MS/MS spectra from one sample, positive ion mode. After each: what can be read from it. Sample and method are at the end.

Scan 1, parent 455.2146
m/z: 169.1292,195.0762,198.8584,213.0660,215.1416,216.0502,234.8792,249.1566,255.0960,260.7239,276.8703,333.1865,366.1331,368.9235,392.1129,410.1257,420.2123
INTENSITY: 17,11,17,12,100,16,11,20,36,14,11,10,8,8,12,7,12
annotation: -,C9H11N2O3+,-,C12H9N2O2+,C15H19O+,C8H10NO6+,-,-,C11H15N2O5+,-,-,-,-,-,-,-,-
ID: Likely formula C20H30N4O8 ([M+H]+, ion C20H31N4O8+). This scan alone may not settle the call. Eluted at 2.2 min.
Chance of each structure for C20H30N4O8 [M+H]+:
- CC(C)C(NC(=O)C1CCCN1C(=O)C(CCC(=O)O)NC(=O)C1CCC(=O)N1)C(=O)O (in silico): 0.20
- not listed: 0.80

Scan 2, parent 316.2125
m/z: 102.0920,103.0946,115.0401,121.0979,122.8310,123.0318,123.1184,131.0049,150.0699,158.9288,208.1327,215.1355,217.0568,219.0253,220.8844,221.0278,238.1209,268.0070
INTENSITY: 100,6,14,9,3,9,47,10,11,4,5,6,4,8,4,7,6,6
annotation: C5H12NO+,-,C5H7O3+,-,-,-,-,-,-,-,-,-,-,-,-,-,-,-
ID: Likely formula C16H29NO5 ([M+H]+, ion C16H30NO5+). This scan alone may not settle the call. Eluted at 2.3 min.

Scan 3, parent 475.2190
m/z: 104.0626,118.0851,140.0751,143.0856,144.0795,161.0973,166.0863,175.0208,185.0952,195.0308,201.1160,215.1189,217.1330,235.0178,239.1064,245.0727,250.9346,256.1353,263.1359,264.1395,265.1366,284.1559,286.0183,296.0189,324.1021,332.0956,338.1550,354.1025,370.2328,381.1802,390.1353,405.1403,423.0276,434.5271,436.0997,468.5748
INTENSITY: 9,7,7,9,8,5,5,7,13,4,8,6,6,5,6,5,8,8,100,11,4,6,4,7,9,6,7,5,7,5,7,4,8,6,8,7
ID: Small ions: 143.0856 C11H11+, 118.0851 C5H12NO2+. Formula: undetermined. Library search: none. Eluted at 3.2 min.

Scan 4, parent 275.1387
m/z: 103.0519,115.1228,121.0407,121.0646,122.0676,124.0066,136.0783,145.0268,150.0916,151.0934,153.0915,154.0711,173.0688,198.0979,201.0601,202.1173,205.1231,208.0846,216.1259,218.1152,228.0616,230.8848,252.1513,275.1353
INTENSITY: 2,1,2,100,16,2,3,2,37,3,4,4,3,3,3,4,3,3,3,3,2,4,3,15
annotation: -,-,-,C8H9O+ loss of C7H10N2O2,-,-,-,-,C9H12NO+ loss of C6H7NO2,-,C9H13O2+ loss of C6H6N2O,-,-,-,-,-,-,-,-,-,-,-,-,C15H19N2O3+ precursor
ID: Tentatively COc1ccc(CC2NC(=O)C3CCCN3C2=O)cc1 or a related isomer (C15H18N2O3, [M+H]+). Eluted at 3.1 min.
Chance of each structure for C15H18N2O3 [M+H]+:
- COc1ccc(CC2NC(=O)C3CCCN3C2=O)cc1: 0.58
- not listed: 0.42

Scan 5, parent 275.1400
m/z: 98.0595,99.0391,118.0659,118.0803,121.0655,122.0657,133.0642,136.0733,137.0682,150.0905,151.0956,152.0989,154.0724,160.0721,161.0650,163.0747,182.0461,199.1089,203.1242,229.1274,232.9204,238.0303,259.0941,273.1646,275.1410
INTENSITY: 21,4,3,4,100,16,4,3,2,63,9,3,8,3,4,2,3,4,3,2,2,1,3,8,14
annotation: C5H8NO+ loss of C10H11NO2,-,-,-,C8H9O+ loss of C7H10N2O2,-,-,-,-,C9H12NO+ loss of C6H7NO2,-,-,-,-,-,-,-,-,-,-,-,-,-,-,C15H19N2O3+ precursor
ID: Tentatively COc1ccc(CC2NC(=O)C3CCCN3C2=O)cc1 or a related isomer (C15H18N2O3, [M+H]+). Eluted at 3.1 min.
Chance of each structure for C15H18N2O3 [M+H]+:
- COc1ccc(CC2NC(=O)C3CCCN3C2=O)cc1: 0.59
- not listed: 0.41

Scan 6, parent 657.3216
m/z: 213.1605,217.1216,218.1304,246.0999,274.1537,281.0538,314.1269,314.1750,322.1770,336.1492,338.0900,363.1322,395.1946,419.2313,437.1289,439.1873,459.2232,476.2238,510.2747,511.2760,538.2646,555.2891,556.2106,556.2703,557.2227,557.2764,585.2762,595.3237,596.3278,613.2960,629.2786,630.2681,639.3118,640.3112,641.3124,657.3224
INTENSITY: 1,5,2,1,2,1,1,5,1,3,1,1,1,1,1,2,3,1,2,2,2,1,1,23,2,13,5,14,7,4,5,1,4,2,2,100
annotation: -,C14H17O2+,-,-,-,-,-,C19H24NO3+,-,-,-,-,-,-,-,-,-,-,C23H41N3NaO8+ loss of C7H5N3O,-,-,-,-,C26H39N5NaO7+ loss of C4H7NO2,C25H34N4NaO9+ loss of C5H12N2,-,-,C29H44N6NaO6+ loss of CH2O3,-,-,-,-,C30H44N6NaO8+ loss of H2O,-,-,C30H46N6NaO9+ precursor
ID: Likely formula C30H46N6O9 ([M+Na]+, ion C30H46N6NaO9+). This ion alone may not settle the call. Eluted at 3.0 min.

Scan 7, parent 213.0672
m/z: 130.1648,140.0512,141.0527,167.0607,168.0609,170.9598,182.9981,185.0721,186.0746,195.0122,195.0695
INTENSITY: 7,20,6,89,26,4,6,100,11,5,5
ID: Neutral losses: CO to 185.0721, CH2O2 to 167.0607. Tentative formulas, best first: C12H9N2O2+ 0.47. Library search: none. Eluted at 2.5 min.

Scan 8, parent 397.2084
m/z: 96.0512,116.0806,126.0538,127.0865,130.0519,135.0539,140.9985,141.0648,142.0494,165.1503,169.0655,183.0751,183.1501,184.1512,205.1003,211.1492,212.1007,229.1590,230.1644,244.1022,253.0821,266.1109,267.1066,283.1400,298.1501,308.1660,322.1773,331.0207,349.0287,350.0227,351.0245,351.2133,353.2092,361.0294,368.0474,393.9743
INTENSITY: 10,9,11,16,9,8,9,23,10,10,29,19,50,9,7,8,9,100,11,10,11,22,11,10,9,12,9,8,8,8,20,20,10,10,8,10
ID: Small ions: 142.0494 C6H8NO3+, 116.0806 C4H10N3O+. Formula: undetermined. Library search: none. Eluted at 2.8 min.

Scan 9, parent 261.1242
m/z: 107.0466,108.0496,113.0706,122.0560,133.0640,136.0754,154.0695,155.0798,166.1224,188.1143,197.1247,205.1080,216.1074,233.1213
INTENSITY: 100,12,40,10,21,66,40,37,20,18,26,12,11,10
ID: Likely cyclo(tyrosyl-prolyl), O=C1NC(Cc2ccc(O)cc2)C(=O)N2CCCC12 or a close isomer (C14H16N2O3, [M+H]+). Eluted at 1.3 min.

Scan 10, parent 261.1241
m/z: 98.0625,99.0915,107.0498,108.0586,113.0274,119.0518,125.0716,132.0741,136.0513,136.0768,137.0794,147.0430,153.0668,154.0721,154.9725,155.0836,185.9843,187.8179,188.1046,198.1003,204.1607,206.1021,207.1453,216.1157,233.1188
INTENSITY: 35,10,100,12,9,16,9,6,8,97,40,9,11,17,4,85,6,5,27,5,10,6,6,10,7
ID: Composition C14H17N2O3+; not identified further. This scan alone may not settle the call. Eluted at 1.5 min.

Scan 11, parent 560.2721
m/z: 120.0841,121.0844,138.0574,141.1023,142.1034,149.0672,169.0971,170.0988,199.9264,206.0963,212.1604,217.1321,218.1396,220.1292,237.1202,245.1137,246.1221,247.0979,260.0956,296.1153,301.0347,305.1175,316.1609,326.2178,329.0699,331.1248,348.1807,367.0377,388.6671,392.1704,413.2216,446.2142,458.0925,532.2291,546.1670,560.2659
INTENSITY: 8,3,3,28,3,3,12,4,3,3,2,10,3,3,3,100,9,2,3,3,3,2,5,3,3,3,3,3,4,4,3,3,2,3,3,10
annotation: -,-,-,C7H13N2O+,-,-,C8H13N2O2+,-,-,-,-,C13H17N2O+,-,-,-,C10H17N2O5+,C13H16N3O2+,-,-,-,-,-,C12H22N5O5+,-,-,-,-,-,-,-,-,-,-,-,-,C27H38N5O8+ precursor
ID: Likely CC(N)C(=O)N1CCCC1C(=O)NC(Cc1ccccc1)C(=O)N1CCCC1C(=O)NC(CCC(=O)O)C(=O)O or a close isomer (C27H37N5O8, [M+H]+). Eluted at 2.9 min.
Chance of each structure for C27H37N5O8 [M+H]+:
- CC(N)C(=O)N1CCCC1C(=O)NC(Cc1ccccc1)C(=O)N1CCCC1C(=O)NC(CCC(=O)O)C(=O)O: 0.74
- not listed: 0.26

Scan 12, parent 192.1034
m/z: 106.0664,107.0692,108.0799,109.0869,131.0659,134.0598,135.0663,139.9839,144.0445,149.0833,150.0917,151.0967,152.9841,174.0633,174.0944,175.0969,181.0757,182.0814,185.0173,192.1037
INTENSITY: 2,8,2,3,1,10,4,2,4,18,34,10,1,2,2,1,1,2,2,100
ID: Neutral losses: C2H2O to 150.0917. Formula: undetermined. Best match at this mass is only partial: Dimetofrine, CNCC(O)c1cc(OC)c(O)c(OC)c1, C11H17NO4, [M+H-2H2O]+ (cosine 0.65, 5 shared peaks). Eluted at 2.4 min.

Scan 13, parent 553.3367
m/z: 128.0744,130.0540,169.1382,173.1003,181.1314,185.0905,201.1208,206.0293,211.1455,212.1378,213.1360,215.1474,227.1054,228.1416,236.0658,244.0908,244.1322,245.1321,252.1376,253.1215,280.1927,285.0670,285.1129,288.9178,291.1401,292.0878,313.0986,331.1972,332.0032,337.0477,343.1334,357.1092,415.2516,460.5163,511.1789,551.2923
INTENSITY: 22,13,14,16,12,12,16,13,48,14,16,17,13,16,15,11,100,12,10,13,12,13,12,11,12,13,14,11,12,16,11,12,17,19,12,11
annotation: -,-,-,-,-,-,-,-,-,C10H18N3O2+,-,-,-,-,C10H10N3O4+,-,C15H18NO2+,C19H17+,C17H18NO+,C17H17O2+,-,-,-,-,C9H19N6O5+,-,-,C14H27N4O5+,-,-,C12H19N6O6+,-,C19H35N4O6+ loss of C7H10N2O,-,-,-
ID: Likely formula C26H44N6O7 ([M+H]+, ion C26H45N6O7+). This scan alone may not settle the call. Eluted at 2.8 min.
Chance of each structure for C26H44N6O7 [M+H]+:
- CC(C)CC(N)C(=O)N1CCCC1C(=O)NC(C(=O)N1CCCC1C(=O)NC(CCC(N)=O)C(=O)O)C(C)C: 0.43
- CCC(C)C(N)C(=O)N1CCCC1C(=O)NC(C(=O)N1CCCC1C(=O)NC(CCC(N)=O)C(=O)O)C(C)C (in silico): 0.05
- not listed: 0.52

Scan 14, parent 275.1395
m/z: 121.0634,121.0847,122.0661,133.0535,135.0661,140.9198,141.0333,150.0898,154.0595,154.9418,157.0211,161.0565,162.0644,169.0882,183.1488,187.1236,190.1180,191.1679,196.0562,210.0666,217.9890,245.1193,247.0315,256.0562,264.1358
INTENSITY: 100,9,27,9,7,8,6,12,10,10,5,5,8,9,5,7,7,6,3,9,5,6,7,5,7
annotation: C8H9O+ loss of C7H10N2O2,C5H13O3+ loss of C10H6N2,-,-,-,-,-,C9H12NO+ loss of C6H7NO2,-,-,-,-,-,-,-,C12H15N2+ loss of C3H4O3,-,-,-,-,-,-,-,-,-
ID: Tentatively COc1ccc(CC2NC(=O)C3CCCN3C2=O)cc1 or a related isomer (C15H18N2O3, [M+H]+). This scan alone may not settle the call. Eluted at 3.1 min.
Chance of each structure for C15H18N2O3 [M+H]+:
- COc1ccc(CC2NC(=O)C3CCCN3C2=O)cc1: 0.56
- not listed: 0.44

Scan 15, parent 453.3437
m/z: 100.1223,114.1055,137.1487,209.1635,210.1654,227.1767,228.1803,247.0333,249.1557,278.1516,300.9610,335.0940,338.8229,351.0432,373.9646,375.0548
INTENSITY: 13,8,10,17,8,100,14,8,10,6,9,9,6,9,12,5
annotation: -,-,-,C12H21N2O+,-,C12H23N2O2+,-,-,C9H21N4O4+,-,-,-,-,-,-,-
ID: Best ion formula, uncertain: C24H45N4O4+. This scan alone may not settle the call. Eluted at 1.3 min.

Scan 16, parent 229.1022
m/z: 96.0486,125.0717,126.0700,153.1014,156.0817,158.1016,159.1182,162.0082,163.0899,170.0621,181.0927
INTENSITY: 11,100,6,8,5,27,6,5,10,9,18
annotation: -,C6H9N2O+ loss of C4H8OS,-,C8H13N2O+ loss of C2H4OS,-,-,-,-,C6H15N2OS+ loss of C4H2O,C8H12NOS+ loss of C2H5NO,-
ID: Best ion formula, uncertain: C10H17N2O2S+. This scan alone may not settle the call. Eluted at 1.9 min.
Chance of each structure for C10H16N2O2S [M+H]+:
- cyclo(methionylpropyl), CSCCC1NC(=O)C2CCCN2C1=O: 0.24
- not listed: 0.76

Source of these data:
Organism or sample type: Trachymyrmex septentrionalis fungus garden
Acquired on: maXis
Study design: Fungus gardens of the ant Trachymyrmex septentrionalis were extracted and profiled by LC-MS/MS for metabolomics. Samples are numbered fungus garden extracts with no explicit treatment groups, alongside methanol blanks and standard mixes.
Sample metadata: extract: DCM:MeOH 2:1; material: fungus garden; method: C18 UHPLC, maXis Q-TOF ESI
Data set: 20180213 NSF FGA metadata MassIVE
Keywords: Fungus-growing Ants, Trachymyrmex septentrionalis
MassIVE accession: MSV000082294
